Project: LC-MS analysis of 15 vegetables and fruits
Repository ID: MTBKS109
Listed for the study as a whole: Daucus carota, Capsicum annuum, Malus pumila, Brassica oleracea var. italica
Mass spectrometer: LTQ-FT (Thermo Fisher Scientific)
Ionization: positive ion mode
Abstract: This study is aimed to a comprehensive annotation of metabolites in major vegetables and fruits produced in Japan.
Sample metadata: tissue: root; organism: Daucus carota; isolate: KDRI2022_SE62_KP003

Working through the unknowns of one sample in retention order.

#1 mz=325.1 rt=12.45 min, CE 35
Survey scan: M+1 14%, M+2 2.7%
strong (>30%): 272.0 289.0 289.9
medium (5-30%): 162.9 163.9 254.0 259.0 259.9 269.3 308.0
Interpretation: Tentative composition C12H21O10+. The call may need more than this one scan.

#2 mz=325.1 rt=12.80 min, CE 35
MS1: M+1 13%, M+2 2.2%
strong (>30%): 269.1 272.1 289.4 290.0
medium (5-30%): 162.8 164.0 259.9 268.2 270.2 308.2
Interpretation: Tentative composition C12H21O10+. The call may need more than this one scan.

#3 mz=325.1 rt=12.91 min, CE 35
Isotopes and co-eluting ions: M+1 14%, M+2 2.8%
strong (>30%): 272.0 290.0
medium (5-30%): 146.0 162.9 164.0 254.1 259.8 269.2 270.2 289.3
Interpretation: Tentative composition C12H21O10+. The call may need more than this one scan.

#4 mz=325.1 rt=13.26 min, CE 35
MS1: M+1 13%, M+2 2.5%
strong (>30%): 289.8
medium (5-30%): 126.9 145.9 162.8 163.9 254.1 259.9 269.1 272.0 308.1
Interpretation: Tentative composition C12H21O10+. The call may need more than this one scan.

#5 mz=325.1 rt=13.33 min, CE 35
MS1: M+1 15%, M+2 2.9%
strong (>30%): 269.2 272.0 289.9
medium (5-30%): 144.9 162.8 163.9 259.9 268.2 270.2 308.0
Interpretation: Tentative composition C12H21O10+. The call may need more than this one scan.

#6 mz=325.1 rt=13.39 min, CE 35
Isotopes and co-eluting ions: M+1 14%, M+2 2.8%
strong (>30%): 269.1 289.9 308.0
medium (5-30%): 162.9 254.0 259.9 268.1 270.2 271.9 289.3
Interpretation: Tentative composition C12H21O10+. The call may need more than this one scan.

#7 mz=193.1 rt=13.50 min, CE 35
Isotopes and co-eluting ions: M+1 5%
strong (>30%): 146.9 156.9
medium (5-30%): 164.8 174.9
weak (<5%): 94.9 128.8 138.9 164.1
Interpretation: Tentative composition C7H13O6+. The call may need more than this one scan.

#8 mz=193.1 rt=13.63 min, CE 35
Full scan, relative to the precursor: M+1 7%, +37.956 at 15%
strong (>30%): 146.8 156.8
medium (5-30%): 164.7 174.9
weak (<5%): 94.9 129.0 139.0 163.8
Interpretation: Tentative composition C7H13O6+. The call may need more than this one scan.

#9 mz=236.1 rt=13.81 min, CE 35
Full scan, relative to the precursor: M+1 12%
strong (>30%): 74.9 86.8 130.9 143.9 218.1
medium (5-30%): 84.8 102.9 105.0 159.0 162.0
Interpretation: Tentative composition C10H22NO5+. The call may need more than this one scan.

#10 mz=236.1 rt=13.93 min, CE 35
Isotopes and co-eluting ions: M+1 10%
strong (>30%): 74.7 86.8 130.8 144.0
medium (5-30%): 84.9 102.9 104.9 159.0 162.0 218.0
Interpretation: Tentative composition C10H22NO5+. The call may need more than this one scan.

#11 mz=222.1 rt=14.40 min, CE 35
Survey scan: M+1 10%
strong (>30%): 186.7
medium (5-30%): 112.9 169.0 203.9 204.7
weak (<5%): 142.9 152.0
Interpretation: Tentative composition C7H12NO7+. The call may need more than this one scan.

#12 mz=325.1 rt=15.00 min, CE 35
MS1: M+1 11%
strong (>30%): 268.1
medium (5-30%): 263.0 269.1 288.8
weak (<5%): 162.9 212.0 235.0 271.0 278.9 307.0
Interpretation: Tentative composition C12H21O10+. The call may need more than this one scan.

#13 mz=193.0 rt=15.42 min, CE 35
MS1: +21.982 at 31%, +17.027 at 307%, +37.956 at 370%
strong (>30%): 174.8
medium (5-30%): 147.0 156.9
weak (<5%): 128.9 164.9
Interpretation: Tentative composition C6H9O7+. The call may need more than this one scan.

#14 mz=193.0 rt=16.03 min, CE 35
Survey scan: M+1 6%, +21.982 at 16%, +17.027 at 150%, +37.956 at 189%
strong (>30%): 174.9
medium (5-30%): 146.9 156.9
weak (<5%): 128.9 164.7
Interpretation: Tentative composition C6H9O7+. The call may need more than this one scan.

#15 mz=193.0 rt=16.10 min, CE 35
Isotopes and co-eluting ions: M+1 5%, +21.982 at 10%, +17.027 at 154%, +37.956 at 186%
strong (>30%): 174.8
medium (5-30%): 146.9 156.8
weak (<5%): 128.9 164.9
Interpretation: Tentative composition C6H9O7+. The call may need more than this one scan.

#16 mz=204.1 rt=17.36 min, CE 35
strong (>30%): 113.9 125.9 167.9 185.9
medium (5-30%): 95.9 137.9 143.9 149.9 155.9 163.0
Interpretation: Tentative composition C8H14NO5+. The call may need more than this one scan.

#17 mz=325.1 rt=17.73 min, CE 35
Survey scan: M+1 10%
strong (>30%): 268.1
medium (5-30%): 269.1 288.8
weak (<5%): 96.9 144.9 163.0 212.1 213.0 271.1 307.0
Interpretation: Tentative composition C12H21O10+. The call may need more than this one scan.

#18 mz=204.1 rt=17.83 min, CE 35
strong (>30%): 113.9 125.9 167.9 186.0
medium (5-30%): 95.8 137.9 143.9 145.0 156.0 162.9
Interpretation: Tentative composition C8H14NO5+. The call may need more than this one scan.

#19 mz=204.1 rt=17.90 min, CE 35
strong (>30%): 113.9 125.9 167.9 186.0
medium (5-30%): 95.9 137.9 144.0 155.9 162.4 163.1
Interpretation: Tentative composition C8H14NO5+. The call may need more than this one scan.

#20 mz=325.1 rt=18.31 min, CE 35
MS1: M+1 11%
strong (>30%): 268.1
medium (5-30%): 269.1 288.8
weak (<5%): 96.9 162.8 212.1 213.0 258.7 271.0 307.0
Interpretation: Tentative composition C12H21O10+. The call may need more than this one scan.

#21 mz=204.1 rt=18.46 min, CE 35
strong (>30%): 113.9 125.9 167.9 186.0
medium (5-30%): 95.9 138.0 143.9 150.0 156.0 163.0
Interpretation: Tentative composition C8H14NO5+. The call may need more than this one scan.

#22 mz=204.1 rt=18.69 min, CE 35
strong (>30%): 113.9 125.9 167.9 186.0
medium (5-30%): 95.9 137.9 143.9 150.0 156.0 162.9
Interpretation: Tentative composition C8H14NO5+. The call may need more than this one scan.

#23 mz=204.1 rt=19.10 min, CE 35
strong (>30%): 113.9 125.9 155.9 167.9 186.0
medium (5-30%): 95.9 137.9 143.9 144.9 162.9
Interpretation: Tentative composition C8H14NO5+. The call may need more than this one scan.

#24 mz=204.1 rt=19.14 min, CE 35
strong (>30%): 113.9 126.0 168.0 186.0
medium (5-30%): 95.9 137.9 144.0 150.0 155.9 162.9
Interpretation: Tentative composition C8H14NO5+. The call may need more than this one scan.

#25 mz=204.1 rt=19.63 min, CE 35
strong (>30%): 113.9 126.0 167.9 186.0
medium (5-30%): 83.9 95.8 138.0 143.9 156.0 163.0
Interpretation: Tentative composition C8H14NO5+. The call may need more than this one scan.

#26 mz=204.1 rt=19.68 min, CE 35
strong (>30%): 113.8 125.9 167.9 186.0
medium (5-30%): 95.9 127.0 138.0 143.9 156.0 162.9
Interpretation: Tentative composition C8H14NO5+. The call may need more than this one scan.

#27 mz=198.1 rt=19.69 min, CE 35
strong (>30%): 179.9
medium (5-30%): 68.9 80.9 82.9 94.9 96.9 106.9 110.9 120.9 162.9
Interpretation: Tentative composition C6H16NO6+. The call may need more than this one scan.

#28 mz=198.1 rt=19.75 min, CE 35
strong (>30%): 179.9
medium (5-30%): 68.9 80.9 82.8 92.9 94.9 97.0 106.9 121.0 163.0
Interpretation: Tentative composition C6H16NO6+. The call may need more than this one scan.

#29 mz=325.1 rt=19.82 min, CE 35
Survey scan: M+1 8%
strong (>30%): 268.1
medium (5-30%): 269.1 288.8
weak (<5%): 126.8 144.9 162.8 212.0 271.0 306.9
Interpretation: Tentative composition C12H21O10+. The call may need more than this one scan.

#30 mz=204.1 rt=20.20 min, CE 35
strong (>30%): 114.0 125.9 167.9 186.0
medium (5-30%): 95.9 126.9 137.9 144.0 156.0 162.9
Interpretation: Tentative composition C8H14NO5+. The call may need more than this one scan.

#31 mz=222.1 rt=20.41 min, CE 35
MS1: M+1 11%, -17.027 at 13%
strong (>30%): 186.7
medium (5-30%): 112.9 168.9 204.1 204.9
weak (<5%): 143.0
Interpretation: Tentative composition C7H12NO7+. The call may need more than this one scan.

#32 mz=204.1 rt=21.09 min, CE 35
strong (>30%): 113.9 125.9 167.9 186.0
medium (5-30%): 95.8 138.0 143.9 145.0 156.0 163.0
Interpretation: Tentative composition C8H14NO5+. The call may need more than this one scan.

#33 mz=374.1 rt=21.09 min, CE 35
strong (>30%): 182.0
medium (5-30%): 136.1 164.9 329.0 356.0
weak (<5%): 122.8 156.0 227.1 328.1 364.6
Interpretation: Tentative composition C15H20NO10+. The call may need more than this one scan.

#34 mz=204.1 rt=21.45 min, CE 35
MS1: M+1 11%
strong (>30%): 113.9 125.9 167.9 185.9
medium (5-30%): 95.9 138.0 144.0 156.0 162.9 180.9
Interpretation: Tentative composition C8H14NO5+. The call may need more than this one scan.
